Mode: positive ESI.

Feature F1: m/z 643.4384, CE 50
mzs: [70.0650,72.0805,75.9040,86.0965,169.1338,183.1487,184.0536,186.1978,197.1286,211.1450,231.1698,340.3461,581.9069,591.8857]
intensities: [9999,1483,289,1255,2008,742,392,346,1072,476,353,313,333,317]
ion: ["C4H8N+","C4H10N+",null,"C5H12N+","C9H17N2O+","C10H19N2O+",null,null,"C10H17N2O2+",null,null,null,null,null]
ID: Tentative composition C31H59N6O8+. Confidence 0.57. It comes off at 1.1 min.

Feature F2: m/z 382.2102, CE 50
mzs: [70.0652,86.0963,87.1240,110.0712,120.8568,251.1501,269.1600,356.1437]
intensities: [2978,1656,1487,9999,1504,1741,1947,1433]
ion: ["C4H8N+","C5H12N+",null,"C5H8N3+",null,null,null,null]
ID: [M+K]+ of C17H33N3O4; a weak lead is Leu-Ile-Val, CCC(C)C(NC(=O)C(N)CC(C)C)C(=O)NC(C(=O)O)C(C)C or something close to it. Another ion of the same compound would help confirm this. Confidence 0.51. It comes off at 1.0 min.

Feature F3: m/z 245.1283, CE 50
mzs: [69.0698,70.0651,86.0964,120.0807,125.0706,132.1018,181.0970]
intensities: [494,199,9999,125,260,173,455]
ion: ["C5H9+",null,"C5H12N+",null,null,null,"C9H13N2O2+ (C5H4 lost)"]
ID: [M+H]+ of C14H16N2O2; a weak lead is cyclo(L-Phe-D-Pro), O=C1NC(Cc2ccccc2)C(=O)N2CCCC12 or something close to it. Confidence 0.64. The spectrum may be mixed. It comes off at 1.0 min.
Chance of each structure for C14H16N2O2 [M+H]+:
- cyclo(L-Phe-D-Pro), O=C1NC(Cc2ccccc2)C(=O)N2CCCC12: 0.44
- none of these: 0.56

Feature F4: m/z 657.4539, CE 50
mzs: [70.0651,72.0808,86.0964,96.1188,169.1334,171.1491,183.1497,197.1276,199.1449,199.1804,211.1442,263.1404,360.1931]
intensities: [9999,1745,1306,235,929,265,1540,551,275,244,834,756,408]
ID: By mass alone: 169.1334 C9H17N2O+, 86.0964 C5H12N+, 72.0808 C4H10N+, 70.0651 C4H8N+. It comes off at 1.0 min.

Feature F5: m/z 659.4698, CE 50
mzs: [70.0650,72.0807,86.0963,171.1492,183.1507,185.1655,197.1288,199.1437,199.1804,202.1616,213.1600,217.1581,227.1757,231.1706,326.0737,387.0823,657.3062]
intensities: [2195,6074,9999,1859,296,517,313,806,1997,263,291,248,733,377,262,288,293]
ion: ["C4H8N+","C4H10N+","C5H12N+","C9H19N2O+",null,"C10H21N2O+",null,"C10H19N2O2+","C11H23N2O+",null,null,null,"C12H23N2O2+",null,null,null,null]
ID: Tentative composition C32H63N6O8+. Confidence 0.84. It comes off at 1.0 min.
Chance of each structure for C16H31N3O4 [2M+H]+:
- Val-Leu-Val, CC(C)CC(NC(=O)C(N)C(C)C)C(=O)NC(C(=O)O)C(C)C: 0.18
- Val-Val-Ile, CCC(C)C(NC(=O)C(NC(=O)C(N)C(C)C)C(C)C)C(=O)O: 0.08
- Val-Ile-Val, CCC(C)C(NC(=O)C(N)C(C)C)C(=O)NC(C(=O)O)C(C)C: 0.05
- Val-Val-Leu, CC(C)CC(NC(=O)C(NC(=O)C(N)C(C)C)C(C)C)C(=O)O: 0.04
- none of these: 0.65

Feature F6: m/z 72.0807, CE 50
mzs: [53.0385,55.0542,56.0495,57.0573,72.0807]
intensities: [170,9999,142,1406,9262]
ion: [null,"C4H7+ (NH3 lost)",null,null,"precursor"]
ID: Composition C4H10N+; not identified further. Possibly formed in the source. Confidence 1.00. It comes off at 1.0 min.

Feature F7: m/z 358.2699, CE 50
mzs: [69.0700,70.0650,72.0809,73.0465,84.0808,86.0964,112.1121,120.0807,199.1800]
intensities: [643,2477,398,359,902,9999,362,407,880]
ion: ["C5H9+","C4H8N+",null,null,"C5H10N+","C5H12N+",null,"C8H10N+","C11H23N2O+"]
ID: Ion C18H36N3O4+, likely [M+H]+ of C18H35N3O4; structure open. Confidence 0.93. It comes off at 1.0 min.
Chance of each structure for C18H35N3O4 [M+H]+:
- Leu-leu-leu, CC(C)CC(N)C(=O)NC(CC(C)C)C(=O)NC(CC(C)C)C(=O)O: 0.15
- Ile-Ile-Ile, CCC(C)C(N)C(=O)NC(C(=O)NC(C(=O)O)C(C)CC)C(C)CC: 0.04
- none of these: 0.81

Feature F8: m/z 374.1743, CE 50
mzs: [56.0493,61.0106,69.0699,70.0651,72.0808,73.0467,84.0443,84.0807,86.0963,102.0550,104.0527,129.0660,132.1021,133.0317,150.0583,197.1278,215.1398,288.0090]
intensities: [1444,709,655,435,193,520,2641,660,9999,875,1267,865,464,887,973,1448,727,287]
ion: ["C3H6N+","C2H5S+","C5H9+","C4H8N+",null,null,"C4H6NO+","C5H10N+","C5H12N+","C4H8NO2+","C4H10NS+","C5H9N2O2+","C6H14NO2+","C5H9O2S+","C5H12NO2S+","C10H17N2O2+","C10H19N2O3+",null]
ID: [M+H-H2O]+ of C16H29N3O6S; a weak lead is Glu-Ile-Met, CCC(C)C(NC(=O)C(N)CCC(=O)O)C(=O)NC(CCSC)C(=O)O or something close to it. Likely class: Polypeptides. Confidence 0.50. The spectrum may be mixed. It comes off at 0.9 min.
Chance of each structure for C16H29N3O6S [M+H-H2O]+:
- Glu-Ile-Met, CCC(C)C(NC(=O)C(N)CCC(=O)O)C(=O)NC(CCSC)C(=O)O: 0.12
- none of these: 0.88

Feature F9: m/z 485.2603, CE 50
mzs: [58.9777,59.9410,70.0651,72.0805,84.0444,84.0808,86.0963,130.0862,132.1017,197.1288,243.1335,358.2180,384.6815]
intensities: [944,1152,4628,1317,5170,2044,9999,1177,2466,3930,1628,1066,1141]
ion: [null,null,"C4H8N+","C4H10N+","C4H6NO+","C5H10N+","C5H12N+","C6H12NO2+","C6H14NO2+","C10H17N2O2+","C11H19N2O4+","C13H32N3O8+",null]
ID: Tentative composition C22H37N4O8+. Confidence 0.68. It comes off at 1.0 min.

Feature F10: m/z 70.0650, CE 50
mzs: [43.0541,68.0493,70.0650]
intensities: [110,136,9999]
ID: Composition C4H8N+; not identified further. It comes off at 1.0 min.

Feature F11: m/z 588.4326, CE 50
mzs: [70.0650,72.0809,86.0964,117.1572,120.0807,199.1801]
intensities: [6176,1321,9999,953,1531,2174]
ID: By mass alone: 120.0807 C8H10N+, 86.0964 C5H12N+, 72.0809 C4H10N+, 70.0650 C4H8N+. It comes off at 1.0 min.

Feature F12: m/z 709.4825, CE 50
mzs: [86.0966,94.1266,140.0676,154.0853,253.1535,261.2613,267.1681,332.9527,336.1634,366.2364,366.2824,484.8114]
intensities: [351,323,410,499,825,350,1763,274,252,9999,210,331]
ion: [null,null,"C5H11NNaO2+","C8H12NO2+","C13H21N2O3+",null,"C12H24N2NaO3+",null,null,"C17H33N3NaO4+",null,null]
ID: Tentative composition C34H66N6NaO8+. Confidence 0.84. It comes off at 1.0 min.

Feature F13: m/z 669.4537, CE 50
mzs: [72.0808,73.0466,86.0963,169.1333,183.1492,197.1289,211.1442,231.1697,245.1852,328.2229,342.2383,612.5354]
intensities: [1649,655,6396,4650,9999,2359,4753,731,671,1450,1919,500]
ion: ["C4H10N+",null,"C5H12N+","C9H17N2O+","C10H19N2O+","C10H17N2O2+","C11H19N2O2+","C11H23N2O3+","C12H25N2O3+","C16H30N3O4+","C17H32N3O4+",null]
ID: Ion C33H61N6O8+, likely [M+H]+ of C33H60N6O8; structure open. Confidence 0.72. It comes off at 1.0 min.

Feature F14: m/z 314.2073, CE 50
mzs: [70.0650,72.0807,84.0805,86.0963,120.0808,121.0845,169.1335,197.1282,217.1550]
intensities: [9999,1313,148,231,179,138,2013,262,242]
ion: ["C4H8N+","C4H10N+",null,null,null,null,"C9H17N2O+",null,null]
ID: [M+H]+ of C15H27N3O4; a weak lead is Pro-Val-Val, CC(C)C(NC(=O)C(NC(=O)C1CCCN1)C(C)C)C(=O)O or something close to it. Confidence 0.67. It comes off at 1.1 min.
Chance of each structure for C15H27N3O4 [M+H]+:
- Pro-Val-Val, CC(C)C(NC(=O)C(NC(=O)C1CCCN1)C(C)C)C(=O)O: 0.67
- none of these: 0.33

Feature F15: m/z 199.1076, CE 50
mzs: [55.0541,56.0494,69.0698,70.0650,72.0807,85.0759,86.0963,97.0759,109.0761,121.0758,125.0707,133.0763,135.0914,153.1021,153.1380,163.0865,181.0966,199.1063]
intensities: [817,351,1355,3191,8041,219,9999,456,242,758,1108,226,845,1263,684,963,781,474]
ion: ["C4H7+",null,"C5H9+","C4H8N+","C4H10N+",null,"C5H12N+","C5H9N2+",null,"C7H9N2+ (C2H6O3 lost)","C6H9N2O+ (C3H6O2 lost)",null,"C8H11N2+ (CH2O2 + H2O lost)","C8H13N2O+ (CH2O2 lost)",null,"C9H11N2O+ (2 H2O lost)","C9H13N2O2+ (H2O lost)","precursor"]
ID: Ion C9H15N2O3+, likely [M+H]+ of C9H14N2O3; structure open. Confidence 0.87. The spectrum may be mixed. It comes off at 1.1 min.

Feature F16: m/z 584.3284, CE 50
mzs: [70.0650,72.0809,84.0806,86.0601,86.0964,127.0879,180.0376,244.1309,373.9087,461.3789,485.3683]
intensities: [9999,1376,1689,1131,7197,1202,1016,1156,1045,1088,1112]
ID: By mass alone: 86.0964 C5H12N+, 86.0601 C4H8NO+, 84.0806 C5H10N+, 72.0809 C4H10N+, 70.0650 C4H8N+. It comes off at 1.0 min.

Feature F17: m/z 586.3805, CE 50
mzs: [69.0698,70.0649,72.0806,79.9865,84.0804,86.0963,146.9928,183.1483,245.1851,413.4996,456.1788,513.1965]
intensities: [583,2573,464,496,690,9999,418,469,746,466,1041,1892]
ion: ["C5H9+","C4H8N+","C4H10N+",null,"C5H10N+","C5H12N+","C4H3O6+","C10H19N2O+","C12H25N2O3+",null,null,null]
ID: Tentative composition C28H52N5O8+. The call may need more than this one scan. Confidence 0.80. It comes off at 1.0 min.

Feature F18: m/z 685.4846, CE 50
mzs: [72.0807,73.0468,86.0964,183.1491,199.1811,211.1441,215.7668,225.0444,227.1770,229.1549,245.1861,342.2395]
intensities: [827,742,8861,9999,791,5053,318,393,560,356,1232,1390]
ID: Tentative formulas, best first: C33H69N2O12+, score 0.27. By mass alone: 86.0964 C5H12N+, 72.0807 C4H10N+. It comes off at 1.0 min.

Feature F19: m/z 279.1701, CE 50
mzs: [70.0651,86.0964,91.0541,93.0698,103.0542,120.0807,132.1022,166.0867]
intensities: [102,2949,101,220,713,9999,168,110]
ion: [null,"C5H12N+",null,null,"C8H7+","C8H10N+",null,null]
ID: [M+H]+ of C15H22N2O3; a weak lead is H-Phe-Leu-OH, CC(C)CC(NC(=O)C(N)Cc1ccccc1)C(=O)O or something close to it. Likely class: Carboxylic acids and derivatives. Confidence 0.55. It comes off at 1.0 min.

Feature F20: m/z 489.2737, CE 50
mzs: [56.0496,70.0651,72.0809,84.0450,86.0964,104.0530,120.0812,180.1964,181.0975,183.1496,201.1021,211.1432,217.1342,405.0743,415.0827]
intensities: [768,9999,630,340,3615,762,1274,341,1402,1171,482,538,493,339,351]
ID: By mass alone: 86.0964 C5H12N+, 72.0809 C4H10N+, 70.0651 C4H8N+, 56.0496 C3H6N+. It comes off at 1.0 min.

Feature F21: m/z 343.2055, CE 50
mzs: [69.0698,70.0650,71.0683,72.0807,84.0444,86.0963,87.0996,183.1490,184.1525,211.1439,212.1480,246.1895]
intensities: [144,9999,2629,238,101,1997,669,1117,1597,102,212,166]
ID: Ion C16H28N3O5+, likely [M+H]+ of C16H27N3O5; structure open. The selected precursor is its M+1 isotope peak. Confidence 0.90. The spectrum may be mixed. It comes off at 1.0 min.

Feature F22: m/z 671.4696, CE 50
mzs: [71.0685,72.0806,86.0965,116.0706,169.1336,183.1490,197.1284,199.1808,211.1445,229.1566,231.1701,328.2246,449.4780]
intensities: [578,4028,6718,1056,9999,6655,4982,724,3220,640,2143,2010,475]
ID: Tentative formulas, best first: C33H63N6O8+, score 0.23. By mass alone: 169.1336 C9H17N2O+, 116.0706 C5H10NO2+, 86.0965 C5H12N+, 72.0806 C4H10N+. It comes off at 1.0 min.

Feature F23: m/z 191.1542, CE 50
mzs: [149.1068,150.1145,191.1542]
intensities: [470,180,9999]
ion: ["C9H13N2+ (C3H6 lost)","C9H14N2+•","precursor"]
ID: Ion C12H19N2+, likely [M+H]+ of C12H18N2; structure open. Confidence 0.81. It comes off at 1.0 min.

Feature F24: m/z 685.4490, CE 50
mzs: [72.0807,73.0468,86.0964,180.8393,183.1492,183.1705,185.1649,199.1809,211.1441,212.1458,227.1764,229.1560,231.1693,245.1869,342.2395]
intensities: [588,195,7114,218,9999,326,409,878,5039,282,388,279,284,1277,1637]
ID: By mass alone: 86.0964 C5H12N+, 72.0807 C4H10N+. The spectrum may be mixed. It comes off at 1.0 min.

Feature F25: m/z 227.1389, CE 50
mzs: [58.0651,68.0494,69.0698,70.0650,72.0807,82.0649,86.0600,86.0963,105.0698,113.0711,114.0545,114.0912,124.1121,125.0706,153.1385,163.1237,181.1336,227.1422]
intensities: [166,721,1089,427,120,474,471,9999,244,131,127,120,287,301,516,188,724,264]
ion: [null,"C4H6N+","C5H9+","C4H8N+",null,"C5H8N+","C4H8NO+","C5H12N+",null,null,null,null,null,null,"C9H17N2+ (C2H2O3 lost)",null,"C10H17N2O+ (CH2O2 lost)",null]
ID: Ion C11H19N2O3+, likely [M+H]+ of C11H18N2O3; structure open. Likely class: Carboxylic acids and derivatives. Confidence 0.83. The spectrum may be mixed. It comes off at 1.0 min.
Chance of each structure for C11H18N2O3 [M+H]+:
- CCC(C)C1NC(=O)C2C(O)CCN2C1=O: 0.08
- CCC(C)C1NC(=O)C2CCC(O)N2C1=O: 0.05
- cyclo(2-Hydroxy-Pro-Leu), CC(C)CC1NC(=O)C2(O)CCCN2C1=O: 0.04
- Staphyloamide A, CCC(C)C1NC(=O)C2(O)CCCN2C1=O: 0.04
- CC(C)CC1NC(=O)C2C(O)CCN2C1=O: 0.03
- none of these: 0.76

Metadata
Acquired on: Thermo Orbitrap Exploris 240
This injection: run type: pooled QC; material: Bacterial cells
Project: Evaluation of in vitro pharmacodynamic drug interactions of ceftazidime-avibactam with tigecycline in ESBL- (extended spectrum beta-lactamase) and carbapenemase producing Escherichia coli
